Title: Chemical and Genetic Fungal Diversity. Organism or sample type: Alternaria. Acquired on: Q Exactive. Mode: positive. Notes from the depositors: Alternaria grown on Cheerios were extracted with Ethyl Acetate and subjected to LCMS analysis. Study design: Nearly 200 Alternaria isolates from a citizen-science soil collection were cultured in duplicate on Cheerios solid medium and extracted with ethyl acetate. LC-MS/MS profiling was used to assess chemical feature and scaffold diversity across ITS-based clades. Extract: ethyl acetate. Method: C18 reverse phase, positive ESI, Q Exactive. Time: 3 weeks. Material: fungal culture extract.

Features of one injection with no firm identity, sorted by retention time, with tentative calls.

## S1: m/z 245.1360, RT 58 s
strong (>30%): 165.0884 [C6H9N6+ (C2H8O3 lost)] 195.0990 [C7H11N6O+ (CH6O2 lost)] 151.0727
medium (5-30%): 227.1251 [C8H15N6O2+ (H2O lost)] 163.0727 [C6H7N6+ (C2H10O3 lost)] 181.0834 [C6H9N6O+ (C2H8O2 lost)]
weak (<5%): 213.1096 183.0992 166.0930 196.1027 199.1082 161.1325 133.1012 245.1342 [precursor] 203.0680
Result: Best ion formula, uncertain: C8H17N6O3+.
Possible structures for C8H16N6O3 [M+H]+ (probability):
  30% COCNc1nc(NCO)nc(NCOC)n1
  18% COCN(COC)c1nc(N)nc(NCO)n1
  52% something else

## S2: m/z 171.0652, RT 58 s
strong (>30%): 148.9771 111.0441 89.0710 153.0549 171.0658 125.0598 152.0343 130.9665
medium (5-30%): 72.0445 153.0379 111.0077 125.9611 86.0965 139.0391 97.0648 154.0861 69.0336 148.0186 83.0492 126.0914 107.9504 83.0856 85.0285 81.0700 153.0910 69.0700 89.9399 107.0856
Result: Precursor loses H2O to 153.0549, CH4O to 139.0391, CH2O2 to 125.0598, C2H4O2 to 111.0441. Small ions: 153.0549 C8H9O3+, 139.0391 C7H7O3+, 125.0598 C7H9O2+, 111.0441 C6H7O2+, 111.0077 C5H3O3+, 97.0648 C6H9O+, 89.0710 C3H9N2O+, 85.0285 C4H5O2+, 83.0856 C6H11+, 83.0492 C5H7O+, 81.0700 C6H9+, 69.0700 C5H9+, 69.0336 C4H5O+.

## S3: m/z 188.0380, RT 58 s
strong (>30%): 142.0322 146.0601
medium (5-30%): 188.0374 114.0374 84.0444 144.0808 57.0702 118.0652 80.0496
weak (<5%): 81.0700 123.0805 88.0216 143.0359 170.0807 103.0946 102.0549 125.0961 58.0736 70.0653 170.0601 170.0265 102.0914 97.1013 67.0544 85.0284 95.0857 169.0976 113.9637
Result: Precursor loses CH2O2 to 142.0322. Small ions: 84.0444 C4H6NO+, 80.0496 C5H6N+, 57.0702 C4H9+.

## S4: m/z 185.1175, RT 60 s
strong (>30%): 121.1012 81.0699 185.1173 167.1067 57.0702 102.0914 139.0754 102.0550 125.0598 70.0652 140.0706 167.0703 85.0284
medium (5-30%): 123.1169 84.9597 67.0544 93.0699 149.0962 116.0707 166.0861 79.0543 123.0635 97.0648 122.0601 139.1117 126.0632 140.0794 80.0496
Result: Precursor loses H2O to 167.1067, 2 H2O to 149.0962, CH2O2 to 139.1117, C2H6O to 139.0754. Small ions: 140.0706 C7H10NO2+, 139.1117 C9H15O+, 125.0598 C7H9O2+, 123.1169 C9H15+, 116.0707 C5H10NO2+, 97.0648 C6H9O+, 93.0699 C7H9+, 85.0284 C4H5O2+, 81.0699 C6H9+, 79.0543 C6H7+, 67.0544 C5H7+, 57.0702 C4H9+.

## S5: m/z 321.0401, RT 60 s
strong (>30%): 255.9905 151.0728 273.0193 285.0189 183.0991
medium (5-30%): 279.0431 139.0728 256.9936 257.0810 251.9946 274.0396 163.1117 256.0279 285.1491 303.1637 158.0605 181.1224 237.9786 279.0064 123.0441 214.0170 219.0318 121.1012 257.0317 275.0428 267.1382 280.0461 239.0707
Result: Best ion formula, uncertain: C12H15Cl2N2O4+. A better scan would help confirm this.

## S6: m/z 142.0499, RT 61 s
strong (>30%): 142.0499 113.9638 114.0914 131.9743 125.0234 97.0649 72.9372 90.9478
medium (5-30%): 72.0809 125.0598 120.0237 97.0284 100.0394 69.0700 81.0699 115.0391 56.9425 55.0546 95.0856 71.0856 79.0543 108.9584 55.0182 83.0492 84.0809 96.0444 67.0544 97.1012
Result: The ion is C6H8NO3+. A better scan would help confirm this. Much of the strong signal is not assigned to this ion.

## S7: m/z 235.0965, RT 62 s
strong (>30%): 217.0963 217.0829 235.0961 [precursor] 189.0910 [C12H13O2+ (CH2O2 lost)] 175.0754 [C11H11O2+ (C2H4O2 lost)]
medium (5-30%): 161.0961 [C11H13O+ (C2H2O3 lost)] 191.0704 [C11H11O3+ (C2H4O lost)] 185.0599 [C12H9O2+ (CH6O2 lost)] 174.0675 [C11H10O2+•] 193.0495 [C10H9O4+ (C3H6 lost)] 207.0650 [C11H11O4+ (C2H4 lost)] 211.9410 193.9301 193.0857 [C11H13O3+ (C2H2O lost)]
weak (<5%): 218.0836 147.0806 [C10H11O+ (C3H4O3 lost)] 218.1001 57.0702 [C4H9+] 95.0856 [C7H11+] 199.0754 [C13H11O2+ (2 H2O lost)] 179.1063 [C11H15O2+ (C2O2 lost)] 175.1106 113.9638 161.0598 81.0700 137.0598 119.0858 151.0391
Result: Ion C13H15O4+, likely [M+H]+ of C13H14O4; structure open.

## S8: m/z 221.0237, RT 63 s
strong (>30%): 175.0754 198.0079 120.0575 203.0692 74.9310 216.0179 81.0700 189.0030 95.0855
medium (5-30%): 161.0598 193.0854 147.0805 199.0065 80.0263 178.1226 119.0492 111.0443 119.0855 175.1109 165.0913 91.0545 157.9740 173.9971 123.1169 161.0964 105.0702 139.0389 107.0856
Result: Probably not a sample metabolite as such: calcium adduct ion, CaC5H12N3O2Cl+.

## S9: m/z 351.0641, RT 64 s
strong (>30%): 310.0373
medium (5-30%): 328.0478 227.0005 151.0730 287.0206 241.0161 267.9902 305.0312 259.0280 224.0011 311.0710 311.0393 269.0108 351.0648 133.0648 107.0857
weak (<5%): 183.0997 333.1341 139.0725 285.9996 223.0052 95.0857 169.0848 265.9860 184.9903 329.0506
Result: Probably not a sample metabolite as such: iron adduct ion, FeC14H19N2O5+.

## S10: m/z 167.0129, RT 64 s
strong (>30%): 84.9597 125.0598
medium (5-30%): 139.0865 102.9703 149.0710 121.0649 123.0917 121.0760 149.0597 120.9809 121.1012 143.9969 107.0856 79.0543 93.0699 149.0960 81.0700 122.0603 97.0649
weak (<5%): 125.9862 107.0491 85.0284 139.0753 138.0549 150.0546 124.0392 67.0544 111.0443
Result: Probably not a sample metabolite as such: calcium adduct ion, CaC5H7N2O2+. A better scan would help confirm this.

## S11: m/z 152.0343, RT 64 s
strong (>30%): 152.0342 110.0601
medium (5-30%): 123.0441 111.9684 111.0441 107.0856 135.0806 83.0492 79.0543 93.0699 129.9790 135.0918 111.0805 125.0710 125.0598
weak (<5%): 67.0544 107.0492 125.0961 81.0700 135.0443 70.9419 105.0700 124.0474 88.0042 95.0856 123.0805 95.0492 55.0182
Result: Not annotated.

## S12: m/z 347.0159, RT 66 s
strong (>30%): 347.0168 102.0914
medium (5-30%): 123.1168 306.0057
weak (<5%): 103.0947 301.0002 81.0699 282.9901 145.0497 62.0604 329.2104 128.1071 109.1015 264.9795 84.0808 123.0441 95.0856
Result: Small ions: 123.1168 C9H15+, 102.0914 C5H12NO+, 81.0699 C6H9+.

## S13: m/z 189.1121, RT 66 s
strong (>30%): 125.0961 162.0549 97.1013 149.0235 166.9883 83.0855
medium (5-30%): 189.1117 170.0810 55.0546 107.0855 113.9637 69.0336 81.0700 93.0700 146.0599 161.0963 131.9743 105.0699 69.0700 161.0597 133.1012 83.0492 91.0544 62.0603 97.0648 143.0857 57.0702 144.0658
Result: Precursor loses CH2O2 + H2O to 125.0961, C5H8O4 to 57.0702. Small ions: 144.0658 C6H10NO3+, 125.0961 C8H13O+, 97.1013 C7H13+, 97.0648 C6H9O+, 83.0855 C6H11+, 83.0492 C5H7O+, 81.0700 C6H9+, 69.0700 C5H9+, 69.0336 C4H5O+, 57.0702 C4H9+, 55.0546 C4H7+.

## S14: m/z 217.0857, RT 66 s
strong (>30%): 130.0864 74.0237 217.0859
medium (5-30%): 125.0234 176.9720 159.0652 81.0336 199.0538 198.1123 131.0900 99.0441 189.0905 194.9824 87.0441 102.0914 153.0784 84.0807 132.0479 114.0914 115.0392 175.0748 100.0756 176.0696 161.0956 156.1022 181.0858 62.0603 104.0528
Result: Best ion formula, uncertain: C13H13O3+. This ion alone may not settle the call. Much of the strong signal is not assigned to this ion.

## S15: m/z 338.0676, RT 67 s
strong (>30%): 273.0194 [C11H11Cl2N2O2+ (CH7NO2 lost)] 285.0193 [C12H11Cl2N2O2+ (2 H2O + NH3 lost)]
medium (5-30%): 303.0298 [C12H13Cl2N2O3+ (H2O + NH3 lost)] 240.9670 158.0601 [C10H8NO+] 255.0088 [C11H9Cl2N2O+ (CH9NO3 lost)] 176.0706 [C10H10NO2+] 184.1698 274.0231 206.0368 [C11H9ClNO+] 219.0320 [C11H8ClN2O+] 146.0601 [C9H8NO+] 286.0225
weak (<5%): 163.0867 [C9H11N2O+] 175.0868 [C10H11N2O+] 130.0652 226.9515 118.0651 162.0787 185.0712 258.0082 304.0340 212.9721 173.0708 134.0599
Result: Ion C12H18Cl2N3O4+, likely [M+NH4]+ of C12H14Cl2N2O4; structure open.
Possible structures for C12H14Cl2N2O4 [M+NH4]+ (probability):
  18% NC(=O)c1ccc(C(O)C(CO)NC(=O)C(Cl)Cl)cc1
  12% O=CNc1ccc(C(O)C(CO)NC(=O)C(Cl)Cl)cc1 (in silico)
  70% something else

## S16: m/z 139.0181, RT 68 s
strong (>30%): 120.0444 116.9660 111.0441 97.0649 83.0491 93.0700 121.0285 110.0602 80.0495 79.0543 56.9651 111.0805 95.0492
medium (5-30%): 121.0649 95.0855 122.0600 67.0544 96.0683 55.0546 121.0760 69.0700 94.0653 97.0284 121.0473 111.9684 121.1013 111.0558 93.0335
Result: No confident match or formula.

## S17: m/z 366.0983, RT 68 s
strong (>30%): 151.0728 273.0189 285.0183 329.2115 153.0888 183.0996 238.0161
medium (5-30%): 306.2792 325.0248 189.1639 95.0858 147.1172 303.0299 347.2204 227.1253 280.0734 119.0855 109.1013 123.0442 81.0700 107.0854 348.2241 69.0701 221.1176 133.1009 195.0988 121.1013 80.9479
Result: Small ions: 147.1172 C11H15+, 133.1009 C10H13+, 123.0442 C7H7O2+, 119.0855 C9H11+, 109.1013 C8H13+, 107.0854 C8H11+, 95.0858 C7H11+, 81.0700 C6H9+, 69.0701 C5H9+.

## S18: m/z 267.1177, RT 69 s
strong (>30%): 205.0811 [C6H10N6NaO+ (C2H6O2 lost)]
medium (5-30%): 237.1071 [C7H14N6NaO2+ (CH2O lost)] 113.9639 131.9744 136.0620 [C5H6N5+] 245.0478 175.0705 267.1198 [precursor] 95.0857 245.0106
weak (<5%): 81.0700 69.0700 57.0703 [C4H9+] 206.0839 109.1014 224.0009 221.0331 83.0856 249.1869 72.9371 90.9478 93.0700 67.0544 203.0228 71.0855
Result: Ion C8H16N6NaO3+, likely [M+Na]+ of C8H16N6O3; structure open. A better scan would help confirm this.
Possible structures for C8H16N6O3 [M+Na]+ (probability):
  34% COCN(COC)c1nc(N)nc(NCO)n1
  7% COCNc1nc(NCO)nc(NCOC)n1
  4% COCNc1nc(N)nc(N(CO)COC)n1
  55% something else

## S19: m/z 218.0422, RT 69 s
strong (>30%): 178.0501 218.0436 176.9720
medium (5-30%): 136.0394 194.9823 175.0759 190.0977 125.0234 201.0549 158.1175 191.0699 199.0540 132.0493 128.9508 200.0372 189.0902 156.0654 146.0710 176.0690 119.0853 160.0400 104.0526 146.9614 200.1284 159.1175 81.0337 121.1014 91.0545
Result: Tentatively N-Acetyl Mesalazine, CC(=O)Nc1ccc(O)c(C(=O)O)c1 or a related isomer (C9H9NO4, [M+Na]+).
